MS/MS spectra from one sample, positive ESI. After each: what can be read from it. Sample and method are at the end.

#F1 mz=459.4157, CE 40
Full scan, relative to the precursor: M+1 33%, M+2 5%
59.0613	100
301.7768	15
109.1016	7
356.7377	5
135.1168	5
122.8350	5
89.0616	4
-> Fragments with one fitting formula: 109.1016 C8H13+, 59.0613 C2H7N2+. Formula candidates: C26H55N2O4+ (50% of fragment height). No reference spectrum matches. Eluted at 3.5 min.

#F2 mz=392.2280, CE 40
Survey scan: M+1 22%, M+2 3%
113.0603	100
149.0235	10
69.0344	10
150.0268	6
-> [M+NH4]+ of C18H30O8, probably C=C(C)C(=O)OCCOCCOCCOCCOCCOC(=O)C(=C)C. (p = 0.70). Eluted at 3.5 min.
Candidates for C18H30O8 [M+NH4]+, with the chance of each: C=C(C)C(=O)OCCOCCOCCOCCOCCOC(=O)C(=C)C, p=0.70; something else, p=0.30
Fragment ions: 69.0344 C4H5O+ from *C(=O)C(=C)C; 113.0603 C6H9O2+ from *CCOC(=O)C(=C)C; 149.0235 C8H5O3+

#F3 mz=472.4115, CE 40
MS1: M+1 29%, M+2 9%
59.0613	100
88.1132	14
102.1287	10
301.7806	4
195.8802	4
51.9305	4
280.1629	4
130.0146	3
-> Fragments with one fitting formula: 102.1287 C6H16N+, 88.1132 C5H14N+, 59.0613 C2H7N2+. Formula candidates: C26H54N3O4+ (70% of fragment height). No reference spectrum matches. Eluted at 3.5 min.

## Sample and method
Source: Homo sapiens; Rickettsia parkeri
Mass spectrometer: Thermo Q Exactive HF hybrid Orbitrap
Treatment: Rickettsia parkeri infection
Material: A549 cells
Strain: A549
Time: 4 days
Project: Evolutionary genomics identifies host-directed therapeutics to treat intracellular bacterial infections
